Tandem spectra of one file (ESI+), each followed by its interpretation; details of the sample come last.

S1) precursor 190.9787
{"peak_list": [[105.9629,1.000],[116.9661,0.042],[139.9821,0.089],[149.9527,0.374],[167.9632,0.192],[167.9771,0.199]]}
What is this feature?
Reads as inorganic or metal-containing ion. Estimated probability 0.80. Retention 2.5 min.

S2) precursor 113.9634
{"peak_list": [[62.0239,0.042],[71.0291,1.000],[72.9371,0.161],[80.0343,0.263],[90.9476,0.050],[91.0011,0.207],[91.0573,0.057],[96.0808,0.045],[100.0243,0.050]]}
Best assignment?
Probably not a sample metabolite as such: iron adduct ion, FeC2H4NO+. A better scan would help confirm this. Estimated probability 0.95. Retention 2.6 min.

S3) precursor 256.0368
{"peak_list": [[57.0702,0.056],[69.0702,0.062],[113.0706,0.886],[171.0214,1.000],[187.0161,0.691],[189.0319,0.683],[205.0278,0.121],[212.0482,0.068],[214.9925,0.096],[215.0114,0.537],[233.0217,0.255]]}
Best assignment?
Fragments with one fitting formula: 113.0706 C5H9N2O+, 69.0702 C5H9+. Retention 2.7 min.

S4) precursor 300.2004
{"peak_list": [[89.0596,1.000,"C4H9O2+ (piece *CCOCCO)"],[133.0859,0.729,"C6H13O3+ (piece *CCOCCOCCO)"],[177.1124,0.118],[283.1757,0.073,"C12H27O7+ (NH3 lost)"]]}
What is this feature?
Likely Hexaethylene glycol, OCCOCCOCCOCCOCCOCCO (C12H26O7, [M+NH4]+). Estimated probability 0.88. Retention 2.7 min.
Candidates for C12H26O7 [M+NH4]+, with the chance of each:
- Hexaethylene glycol, OCCOCCOCCOCCOCCOCCO (88%)
- not listed (12%)

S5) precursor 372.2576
{"peak_list": [[57.0701,0.072,"C4H9+"],[71.0857,0.077,"C5H11+"],[89.0596,1.000,"C4H9O2+"],[91.0571,0.090],[101.0600,0.127,"C5H9O2+"],[111.0439,0.269,"C6H7O2+"],[129.0546,0.453,"C6H9O3+"],[133.0859,0.830,"C6H13O3+"],[147.0652,0.251,"C6H11O4+"],[148.8680,0.051],[177.1117,0.118,"C8H17O4+"],[177.2293,0.069],[298.2446,0.070],[348.9232,0.063]]}
Identity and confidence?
Tentatively CCOCCOCCOCCOCCOCCOCCOCCO (C16H34O8, [M+NH4]+). A better scan would help confirm this. Estimated probability 0.51. Retention 2.9 min.
Candidates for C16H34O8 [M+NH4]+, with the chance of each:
- CCOCCOCCOCCOCCOCCOCCOCCO (51%)
- not listed (49%)

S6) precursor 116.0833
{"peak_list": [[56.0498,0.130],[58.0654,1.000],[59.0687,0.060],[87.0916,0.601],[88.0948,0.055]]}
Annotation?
Fragments with one fitting formula: 58.0654 C3H8N+, 56.0498 C3H6N+. Retention 3.0 min.

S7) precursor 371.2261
{"peak_list": [[71.0856,0.056,"C5H11+"],[89.0597,1.000,"C4H9O2+ (piece *CCOCCO)"],[91.0573,0.060],[101.0598,0.137,"C5H9O2+"],[111.0442,0.120,"C6H7O2+"],[129.0547,0.268,"C6H9O3+"],[133.0858,0.417,"C6H13O3+ (piece *CCOCCOCCO)"],[147.0656,0.112,"C6H11O4+"]]}
Which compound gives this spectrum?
Likely Octaethylene glycol, OCCOCCOCCOCCOCCOCCOCCOCCO (C16H34O9, [M+H]+). Estimated probability 0.85. Retention 3.0 min.
Candidates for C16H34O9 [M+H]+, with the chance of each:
- Octaethylene glycol, OCCOCCOCCOCCOCCOCCOCCOCCO (85%)
- not listed (15%)

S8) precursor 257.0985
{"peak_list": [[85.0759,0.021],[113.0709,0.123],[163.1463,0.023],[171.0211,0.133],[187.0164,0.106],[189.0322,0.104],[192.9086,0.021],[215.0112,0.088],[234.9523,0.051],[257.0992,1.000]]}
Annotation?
Unassigned. Retention 3.0 min.

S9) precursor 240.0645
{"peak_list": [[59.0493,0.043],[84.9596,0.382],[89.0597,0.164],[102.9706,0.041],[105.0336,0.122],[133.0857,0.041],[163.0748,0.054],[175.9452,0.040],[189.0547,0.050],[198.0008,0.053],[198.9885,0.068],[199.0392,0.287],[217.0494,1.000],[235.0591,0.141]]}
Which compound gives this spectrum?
Probably not a sample metabolite as such: calcium adduct ion, CaC8H14N3O3+. Estimated probability 0.84. Retention 3.1 min.

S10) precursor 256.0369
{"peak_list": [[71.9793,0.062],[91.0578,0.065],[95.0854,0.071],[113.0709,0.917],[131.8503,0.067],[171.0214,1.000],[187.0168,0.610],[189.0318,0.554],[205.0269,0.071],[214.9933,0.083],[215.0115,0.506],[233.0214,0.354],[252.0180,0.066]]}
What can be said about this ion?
Fragments with one fitting formula: 113.0709 C5H9N2O+. Retention 3.4 min.

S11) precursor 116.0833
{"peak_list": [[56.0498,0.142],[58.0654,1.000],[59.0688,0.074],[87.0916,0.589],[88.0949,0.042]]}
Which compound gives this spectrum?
Fragments with one fitting formula: 58.0654 C3H8N+, 56.0498 C3H6N+. Retention 3.4 min.

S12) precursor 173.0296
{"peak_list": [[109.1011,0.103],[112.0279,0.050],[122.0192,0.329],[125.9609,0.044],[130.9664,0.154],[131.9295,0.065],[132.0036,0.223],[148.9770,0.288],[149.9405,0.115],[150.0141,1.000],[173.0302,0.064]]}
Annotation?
Reads as inorganic or metal-containing ion. A better scan would help confirm this. Estimated probability 0.78. Retention 3.5 min.

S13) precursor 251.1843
{"peak_list": [[57.0339,0.112,"C3H5O+"],[59.0494,1.000,"C3H7O+"],[117.0910,0.131,"C6H13O2+"],[137.0688,0.066]]}
Best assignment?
Tentatively Tetrapropylene glycol, CC(O)COC(C)COC(C)COC(C)CO (C12H26O5, [M+H]+). Estimated probability 0.53. Retention 3.7 min.
Candidates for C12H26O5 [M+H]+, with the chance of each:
- Tetrapropylene glycol, CC(O)COC(C)COC(C)COC(C)CO (53%)
- CC(O)COCC(C)OC(C)COCC(C)O (7%)
- 1-[2-[2-(2-hydroxypropoxy)propoxy]propoxy]propan-2-ol, CC(O)COCC(C)OCC(C)OCC(C)O (6%)
- 3-[3-[3-(3-hydroxypropoxy)propoxy]propoxy]propan-1-ol, OCCCOCCCOCCCOCCCO (4%)
- not listed (30%)

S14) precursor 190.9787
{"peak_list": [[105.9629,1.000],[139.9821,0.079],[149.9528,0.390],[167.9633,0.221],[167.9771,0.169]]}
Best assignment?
Reads as inorganic or metal-containing ion. Estimated probability 0.80. Retention 3.8 min.

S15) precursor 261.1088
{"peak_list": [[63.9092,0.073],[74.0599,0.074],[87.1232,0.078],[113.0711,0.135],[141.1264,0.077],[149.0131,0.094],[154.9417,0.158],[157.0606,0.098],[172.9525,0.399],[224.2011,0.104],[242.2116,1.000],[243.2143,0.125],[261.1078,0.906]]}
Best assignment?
Fragments with one fitting formula: 157.0606 C6H9N2O3+, 113.0711 C5H9N2O+, 74.0599 C3H8NO+. Retention 3.9 min.

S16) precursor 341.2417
{"peak_list": [[86.0964,0.315,"C5H12N+"],[91.0542,0.088,"C7H7+"],[154.1226,1.000,"C9H16NO+"],[171.1491,0.674,"C9H19N2O+"],[233.1648,0.205],[301.0596,0.046]]}
Annotation?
Tentative composition C18H33N2O4+. Estimated probability 0.61. Retention 3.9 min.

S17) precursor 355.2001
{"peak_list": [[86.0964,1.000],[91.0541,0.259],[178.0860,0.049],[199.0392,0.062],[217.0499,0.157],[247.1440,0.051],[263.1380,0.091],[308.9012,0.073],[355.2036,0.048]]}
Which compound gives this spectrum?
Ranked ion formulas (unconfirmed): C21H27N2O3+ 0.82. The first would be C21H26N2O3 as [M+H]+. Assuming C21H27N2O3+: assigned ions: 263.1380 C14H19N2O3+, 247.1440 C14H19N2O2+, 199.0392 C12H7O3+, 178.0860 C10H12NO2+, 91.0541 C7H7+, 86.0964 C5H12N+. Retention 3.9 min.

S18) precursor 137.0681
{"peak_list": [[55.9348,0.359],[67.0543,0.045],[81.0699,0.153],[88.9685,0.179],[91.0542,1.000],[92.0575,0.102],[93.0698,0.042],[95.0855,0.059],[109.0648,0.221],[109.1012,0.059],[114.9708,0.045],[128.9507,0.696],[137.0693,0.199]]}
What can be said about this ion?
The ion is C5H10N2NaO+. Another ion of the same compound would help confirm this. Some main peaks are unassigned, so the spectrum may be mixed. Retention 3.9 min.

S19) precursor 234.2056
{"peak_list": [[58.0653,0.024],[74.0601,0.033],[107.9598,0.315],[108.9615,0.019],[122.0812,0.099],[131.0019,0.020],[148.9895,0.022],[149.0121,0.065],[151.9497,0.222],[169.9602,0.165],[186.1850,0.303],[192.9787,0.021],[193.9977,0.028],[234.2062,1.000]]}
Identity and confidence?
Tentative composition C12H28NO3+. Retention 3.9 min.

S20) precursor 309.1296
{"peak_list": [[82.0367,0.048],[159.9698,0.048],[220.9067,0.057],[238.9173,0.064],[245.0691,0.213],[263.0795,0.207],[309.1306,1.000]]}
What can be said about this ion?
Tentative composition C14H22NaO6+. Another ion of the same compound would help confirm this. Retention 4.0 min.

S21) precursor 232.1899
{"peak_list": [[71.0856,0.018,"C5H11+"],[73.0284,0.046,"C3H5O2+"],[102.0549,0.157,"C4H8NO2+"],[103.0626,0.023],[105.9629,0.092],[116.0706,0.417,"C5H10NO2+"],[149.9527,0.079],[167.9632,0.049],[214.1798,0.034,"C12H24NO2+ (H2O lost)"],[232.1904,1.000,"C12H26NO3+ precursor"]]}
What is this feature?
C12H26NO3+; most likely C12H25NO3 as [M+H]+. No structure assigned. Estimated probability 0.88. Retention 4.1 min.

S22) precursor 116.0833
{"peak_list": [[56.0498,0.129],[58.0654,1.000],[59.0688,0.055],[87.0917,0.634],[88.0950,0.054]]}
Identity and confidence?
Fragments with one fitting formula: 58.0654 C3H8N+, 56.0498 C3H6N+. Retention 4.1 min.

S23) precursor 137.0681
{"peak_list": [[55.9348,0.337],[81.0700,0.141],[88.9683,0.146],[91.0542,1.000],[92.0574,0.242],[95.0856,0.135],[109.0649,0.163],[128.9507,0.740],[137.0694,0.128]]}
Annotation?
The ion is C5H10N2NaO+. Another ion of the same compound would help confirm this. Retention 4.5 min.

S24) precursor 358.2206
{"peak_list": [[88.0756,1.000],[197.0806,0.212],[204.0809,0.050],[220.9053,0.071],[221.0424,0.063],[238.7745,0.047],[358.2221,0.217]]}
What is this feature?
Ranked ion formulas (unconfirmed): C18H32NO6+ 0.38. Fragments with one fitting formula: 88.0756 C4H10NO+. Retention 4.8 min.

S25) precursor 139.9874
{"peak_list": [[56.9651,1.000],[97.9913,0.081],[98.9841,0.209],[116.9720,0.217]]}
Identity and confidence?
Reads as inorganic or metal-containing ion. Estimated probability 0.80. Retention 5.0 min.

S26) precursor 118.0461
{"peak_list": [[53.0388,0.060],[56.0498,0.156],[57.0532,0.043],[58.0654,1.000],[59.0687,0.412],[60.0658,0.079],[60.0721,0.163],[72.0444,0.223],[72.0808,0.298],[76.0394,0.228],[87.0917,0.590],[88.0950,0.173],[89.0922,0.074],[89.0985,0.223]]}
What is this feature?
No confident match or formula. Retention 5.0 min.

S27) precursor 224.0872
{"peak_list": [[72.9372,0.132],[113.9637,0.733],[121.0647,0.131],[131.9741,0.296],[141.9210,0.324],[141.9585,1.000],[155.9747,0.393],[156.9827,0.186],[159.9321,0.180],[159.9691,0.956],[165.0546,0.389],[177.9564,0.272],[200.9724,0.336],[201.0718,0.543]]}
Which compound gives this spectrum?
No confident match or formula. Retention 5.0 min.

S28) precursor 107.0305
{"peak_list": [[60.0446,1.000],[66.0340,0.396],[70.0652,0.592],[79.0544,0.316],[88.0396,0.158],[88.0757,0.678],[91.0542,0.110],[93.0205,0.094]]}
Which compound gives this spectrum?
Unknown. Retention 5.2 min.

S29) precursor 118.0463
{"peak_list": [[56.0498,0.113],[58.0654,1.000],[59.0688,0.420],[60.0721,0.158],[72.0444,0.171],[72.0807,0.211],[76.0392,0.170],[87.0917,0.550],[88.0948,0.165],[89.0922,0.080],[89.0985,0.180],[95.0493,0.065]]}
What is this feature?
No confident match or formula. Retention 5.6 min.

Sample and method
MS platform: Q Exactive
Run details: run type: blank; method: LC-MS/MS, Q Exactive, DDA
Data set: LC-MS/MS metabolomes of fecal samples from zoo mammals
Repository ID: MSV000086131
